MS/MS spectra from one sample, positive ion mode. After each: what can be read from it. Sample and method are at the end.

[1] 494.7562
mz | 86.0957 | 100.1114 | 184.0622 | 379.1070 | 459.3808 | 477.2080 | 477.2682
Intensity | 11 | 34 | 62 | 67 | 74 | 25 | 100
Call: Small ions: 100.1114 C6H14N+, 86.0957 C5H12N+. Retention 95 s.

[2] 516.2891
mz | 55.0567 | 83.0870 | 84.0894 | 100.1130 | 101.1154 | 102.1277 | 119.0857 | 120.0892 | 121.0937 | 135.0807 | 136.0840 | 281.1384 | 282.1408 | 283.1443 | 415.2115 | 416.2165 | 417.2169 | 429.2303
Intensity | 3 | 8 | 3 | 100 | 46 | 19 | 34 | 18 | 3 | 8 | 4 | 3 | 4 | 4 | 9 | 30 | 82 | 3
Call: Small ions: 135.0807 C9H11O+, 119.0857 C9H11+, 102.1277 C6H16N+, 100.1130 C6H14N+. Retention 50 s.

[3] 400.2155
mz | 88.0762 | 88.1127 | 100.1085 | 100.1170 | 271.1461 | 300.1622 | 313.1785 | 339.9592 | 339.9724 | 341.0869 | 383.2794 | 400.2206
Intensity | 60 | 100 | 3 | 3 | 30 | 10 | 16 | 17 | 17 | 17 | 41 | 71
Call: Small ions: 88.1127 C5H14N+, 88.0762 C4H10NO+. Retention 245 s.

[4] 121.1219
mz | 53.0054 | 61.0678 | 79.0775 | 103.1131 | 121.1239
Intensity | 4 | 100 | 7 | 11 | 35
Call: Best ion formula, uncertain: C6H17O2+. Much of the strong signal is not assigned to this ion. Retention 233 s.

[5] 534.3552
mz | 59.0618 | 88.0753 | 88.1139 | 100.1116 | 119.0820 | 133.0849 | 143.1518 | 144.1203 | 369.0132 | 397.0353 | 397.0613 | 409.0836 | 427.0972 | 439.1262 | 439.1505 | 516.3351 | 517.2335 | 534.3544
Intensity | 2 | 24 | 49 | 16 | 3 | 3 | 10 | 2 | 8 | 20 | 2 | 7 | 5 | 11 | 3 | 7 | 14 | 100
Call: Small ions: 100.1116 C6H14N+, 88.0753 C4H10NO+. Retention 221 s.

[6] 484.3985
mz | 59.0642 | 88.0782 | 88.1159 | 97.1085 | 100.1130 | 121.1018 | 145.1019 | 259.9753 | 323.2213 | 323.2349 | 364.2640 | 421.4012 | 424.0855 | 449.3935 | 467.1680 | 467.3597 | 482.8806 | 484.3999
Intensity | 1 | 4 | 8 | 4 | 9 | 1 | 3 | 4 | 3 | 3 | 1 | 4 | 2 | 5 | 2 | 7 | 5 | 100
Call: Small ions: 145.1019 C11H13+, 121.1018 C9H13+, 100.1130 C6H14N+. Retention 238 s.

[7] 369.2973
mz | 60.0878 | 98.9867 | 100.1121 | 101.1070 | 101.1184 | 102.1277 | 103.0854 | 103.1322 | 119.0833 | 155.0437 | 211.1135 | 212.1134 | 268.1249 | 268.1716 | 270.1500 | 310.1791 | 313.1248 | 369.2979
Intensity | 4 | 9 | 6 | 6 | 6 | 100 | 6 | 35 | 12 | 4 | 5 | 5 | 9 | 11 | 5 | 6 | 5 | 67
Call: Small ions: 102.1277 C6H16N+, 101.1070 C5H13N2+, 100.1121 C6H14N+. Retention 69 s.

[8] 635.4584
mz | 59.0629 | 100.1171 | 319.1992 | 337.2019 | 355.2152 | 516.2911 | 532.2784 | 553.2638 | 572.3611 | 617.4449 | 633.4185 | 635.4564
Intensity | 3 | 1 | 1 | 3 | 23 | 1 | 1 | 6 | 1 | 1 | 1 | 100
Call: Ranked ion formulas (unconfirmed): C43H59N2O2+ (score 0.56, explains 44%). The first would be C43H58N2O2 as [M+H]+. Retention 173 s.

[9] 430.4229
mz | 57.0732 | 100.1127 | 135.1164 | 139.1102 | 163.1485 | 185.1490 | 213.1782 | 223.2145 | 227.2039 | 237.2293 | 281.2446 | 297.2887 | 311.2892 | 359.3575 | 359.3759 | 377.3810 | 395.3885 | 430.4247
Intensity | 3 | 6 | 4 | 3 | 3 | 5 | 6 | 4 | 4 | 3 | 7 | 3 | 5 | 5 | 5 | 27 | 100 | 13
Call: Best ion formula, uncertain: C26H56NO3+. A better scan would help confirm this. Confidence 0.61. Retention 220 s.
Annotated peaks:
- 135.1164 C10H15+
- 395.3885 C26H51O2+ loss of H2O + NH3
- 430.4247 C26H56NO3+ (precursor)

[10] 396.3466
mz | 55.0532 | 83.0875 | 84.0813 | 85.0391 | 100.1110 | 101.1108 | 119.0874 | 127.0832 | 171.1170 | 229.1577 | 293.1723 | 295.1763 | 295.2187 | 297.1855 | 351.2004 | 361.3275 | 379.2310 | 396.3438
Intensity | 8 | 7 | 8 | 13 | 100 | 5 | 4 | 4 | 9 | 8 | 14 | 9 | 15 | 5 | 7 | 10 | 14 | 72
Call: Small ions: 171.1170 C13H15+, 85.0391 C3H5N2O+, 84.0813 C5H10N+. Retention 92 s.

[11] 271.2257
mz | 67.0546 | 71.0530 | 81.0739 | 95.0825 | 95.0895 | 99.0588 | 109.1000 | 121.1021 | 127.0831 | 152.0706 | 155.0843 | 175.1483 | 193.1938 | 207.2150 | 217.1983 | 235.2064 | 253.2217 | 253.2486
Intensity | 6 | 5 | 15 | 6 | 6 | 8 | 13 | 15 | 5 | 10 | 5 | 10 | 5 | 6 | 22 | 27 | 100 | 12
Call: Small ions: 67.0546 C5H7+. Retention 133 s.

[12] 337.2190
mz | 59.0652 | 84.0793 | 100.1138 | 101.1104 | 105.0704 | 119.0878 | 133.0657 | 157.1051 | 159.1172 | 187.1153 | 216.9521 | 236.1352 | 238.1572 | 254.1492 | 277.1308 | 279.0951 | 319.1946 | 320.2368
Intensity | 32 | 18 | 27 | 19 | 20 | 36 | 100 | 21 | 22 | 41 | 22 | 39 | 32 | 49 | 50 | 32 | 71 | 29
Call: Small ions: 159.1172 C12H15+, 105.0704 C8H9+. Retention 57 s.

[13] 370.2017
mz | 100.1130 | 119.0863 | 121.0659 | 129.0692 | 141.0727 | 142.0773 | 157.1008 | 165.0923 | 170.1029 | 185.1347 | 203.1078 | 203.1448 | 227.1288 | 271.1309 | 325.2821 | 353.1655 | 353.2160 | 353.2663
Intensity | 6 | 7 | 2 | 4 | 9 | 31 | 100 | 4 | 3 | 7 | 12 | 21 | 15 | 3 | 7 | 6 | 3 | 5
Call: Best ion formula, uncertain: C22H28NO4+. Another ion of the same compound would help confirm this. Confidence 0.59. Retention 94 s.
Annotated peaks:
- 119.0863 C9H11+
- 129.0692 C10H9+
- 142.0773 C11H10+•
- 157.1008 C12H13+
- 203.1078 C13H15O2+
- 227.1288 C12H19O4+

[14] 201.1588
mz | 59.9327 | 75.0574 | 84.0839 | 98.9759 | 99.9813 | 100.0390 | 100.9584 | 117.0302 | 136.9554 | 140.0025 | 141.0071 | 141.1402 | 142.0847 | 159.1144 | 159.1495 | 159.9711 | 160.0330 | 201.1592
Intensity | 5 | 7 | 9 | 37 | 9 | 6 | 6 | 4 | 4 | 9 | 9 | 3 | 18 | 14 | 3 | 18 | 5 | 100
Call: Losses from the precursor: C3H9N to 142.0847. Small ions: 159.1495 C8H19N2O+, 100.0390 C4H6NO2+. Retention 226 s.

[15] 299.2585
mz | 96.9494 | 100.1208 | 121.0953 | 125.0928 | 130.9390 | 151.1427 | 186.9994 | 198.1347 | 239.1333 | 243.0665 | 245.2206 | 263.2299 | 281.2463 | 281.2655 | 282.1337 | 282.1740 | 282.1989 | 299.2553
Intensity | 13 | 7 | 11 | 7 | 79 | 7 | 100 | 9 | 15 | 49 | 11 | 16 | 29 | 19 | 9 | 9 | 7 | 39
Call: Best ion formula, uncertain: C18H35O3+. Another ion of the same compound would help confirm this. Much of the strong signal is not assigned to this ion. Retention 189 s.

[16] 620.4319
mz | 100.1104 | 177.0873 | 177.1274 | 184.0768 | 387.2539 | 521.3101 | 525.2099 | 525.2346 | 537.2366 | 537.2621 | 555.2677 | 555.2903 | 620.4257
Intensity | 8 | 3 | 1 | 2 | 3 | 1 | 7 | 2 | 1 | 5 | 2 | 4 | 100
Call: Best ion formula, uncertain: C32H63NO8P+. A better scan would help confirm this. Retention 217 s.

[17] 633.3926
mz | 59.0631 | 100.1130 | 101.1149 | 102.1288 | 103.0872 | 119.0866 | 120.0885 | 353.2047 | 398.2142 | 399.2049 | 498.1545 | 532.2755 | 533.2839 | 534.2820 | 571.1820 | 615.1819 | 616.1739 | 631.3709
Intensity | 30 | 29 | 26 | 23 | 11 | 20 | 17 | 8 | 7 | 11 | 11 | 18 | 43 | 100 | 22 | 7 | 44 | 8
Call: Small ions: 103.0872 C4H11N2O+, 102.1288 C6H16N+, 100.1130 C6H14N+. Retention 168 s.

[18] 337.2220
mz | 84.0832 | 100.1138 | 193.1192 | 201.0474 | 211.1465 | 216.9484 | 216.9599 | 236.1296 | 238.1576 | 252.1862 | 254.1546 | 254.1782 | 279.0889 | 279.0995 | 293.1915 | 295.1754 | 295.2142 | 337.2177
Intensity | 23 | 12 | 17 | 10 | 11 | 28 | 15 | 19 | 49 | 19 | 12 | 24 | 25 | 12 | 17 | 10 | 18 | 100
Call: Losses from the precursor: C3H6 to 295.1754. Retention 174 s.

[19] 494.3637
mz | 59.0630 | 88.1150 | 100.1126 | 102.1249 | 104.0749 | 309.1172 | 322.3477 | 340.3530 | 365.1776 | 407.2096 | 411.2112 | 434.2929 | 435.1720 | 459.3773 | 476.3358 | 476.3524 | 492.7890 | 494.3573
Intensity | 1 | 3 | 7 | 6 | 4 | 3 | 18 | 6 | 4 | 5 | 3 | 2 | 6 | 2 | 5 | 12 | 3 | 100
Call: Ranked ion formulas (unconfirmed): C32H48NO3+ (score 0.60, explains 26%); C25H53NO6P+ (score 0.10, explains 31%). The first would be C32H47NO3 as [M+H]+. Assuming C32H48NO3+: main product ions: 476.3524 C32H46NO2+, 100.1126 C6H14N+. Losses from the precursor: H2O to 476.3524. Retention 231 s.

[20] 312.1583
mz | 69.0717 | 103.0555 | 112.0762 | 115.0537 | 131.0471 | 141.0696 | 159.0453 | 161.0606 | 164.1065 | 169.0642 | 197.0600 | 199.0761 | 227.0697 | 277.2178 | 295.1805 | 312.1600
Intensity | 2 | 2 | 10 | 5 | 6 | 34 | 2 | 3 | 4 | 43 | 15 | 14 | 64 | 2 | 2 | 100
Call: Likely Piperettine, O=C(C=CC=CC=Cc1ccc2c(c1)OCO2)N1CCCCC1 (C19H21NO3, [M+H]+). Class: Benzodioxoles. Confidence 0.71. Retention 44 s.
Possible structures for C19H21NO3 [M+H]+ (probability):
- Piperettine, O=C(C=CC=CC=Cc1ccc2c(c1)OCO2)N1CCCCC1 (71%)
- none of these (29%)
Annotated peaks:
- 112.0762 C6H10NO+ from *C(=O)N1CCCCC1
- 115.0537 C9H7+
- 141.0696 C11H9+
- 161.0606 C10H9O2+
- 164.1065 C10H14NO+ from *C=CC=CC(=O)N1CCCCC1
- 169.0642 C12H9O+
- 197.0600 C13H9O2+
- 199.0761 C13H11O2+ from *C=CC=CC=Cc1ccc2c(c1)OCO2
- 227.0697 C14H11O3+ from *C(=O)C=CC=CC=Cc1ccc2c(c1)OCO2
- 312.1600 C19H22NO3+ (precursor)

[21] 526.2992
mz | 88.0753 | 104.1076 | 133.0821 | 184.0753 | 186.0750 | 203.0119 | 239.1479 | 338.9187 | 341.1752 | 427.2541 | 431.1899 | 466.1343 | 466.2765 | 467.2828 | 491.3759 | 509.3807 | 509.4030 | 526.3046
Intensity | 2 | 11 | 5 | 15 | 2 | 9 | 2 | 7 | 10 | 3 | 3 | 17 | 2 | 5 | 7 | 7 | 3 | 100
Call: Losses from the precursor: C2H4O2 to 466.2765. Small ions: 104.1076 C5H14NO+, 88.0753 C4H10NO+. Retention 95 s.

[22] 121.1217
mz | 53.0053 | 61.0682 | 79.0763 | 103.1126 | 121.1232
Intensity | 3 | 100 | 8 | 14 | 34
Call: Best ion formula, uncertain: C6H17O2+. Much of the strong signal is not assigned to this ion. Retention 189 s.

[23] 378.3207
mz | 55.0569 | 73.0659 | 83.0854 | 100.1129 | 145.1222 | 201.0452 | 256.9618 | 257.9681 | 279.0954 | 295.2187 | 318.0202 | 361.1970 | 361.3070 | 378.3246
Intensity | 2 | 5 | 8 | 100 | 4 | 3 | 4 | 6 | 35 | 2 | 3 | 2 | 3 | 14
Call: Best ion formula, uncertain: C20H44NO5+. Confidence 0.79. Retention 62 s.
Annotated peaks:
- 83.0854 C6H11+
- 378.3246 C20H44NO5+ (precursor)

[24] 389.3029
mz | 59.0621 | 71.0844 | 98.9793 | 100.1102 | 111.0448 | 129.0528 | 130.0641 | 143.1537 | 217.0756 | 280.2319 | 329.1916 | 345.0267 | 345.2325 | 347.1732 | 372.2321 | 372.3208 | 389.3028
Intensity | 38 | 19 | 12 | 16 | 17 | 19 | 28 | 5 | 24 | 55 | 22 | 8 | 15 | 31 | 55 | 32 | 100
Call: Small ions: 143.1537 C8H19N2+, 111.0448 C6H7O2+. Retention 113 s.

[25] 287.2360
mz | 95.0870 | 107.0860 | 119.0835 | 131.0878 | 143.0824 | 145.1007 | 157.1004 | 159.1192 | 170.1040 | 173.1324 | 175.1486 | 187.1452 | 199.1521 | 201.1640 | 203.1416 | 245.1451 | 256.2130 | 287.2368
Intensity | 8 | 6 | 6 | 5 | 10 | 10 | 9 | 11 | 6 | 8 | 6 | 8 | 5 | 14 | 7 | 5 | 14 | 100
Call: Best ion formula, uncertain: C20H31O+. Retention 153 s.

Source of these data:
Sample origin: Homo sapiens
Material: plasma
Method: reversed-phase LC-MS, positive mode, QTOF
Treatment: rest
Clinical group: scleroderma, low risk of PAH
Dataset: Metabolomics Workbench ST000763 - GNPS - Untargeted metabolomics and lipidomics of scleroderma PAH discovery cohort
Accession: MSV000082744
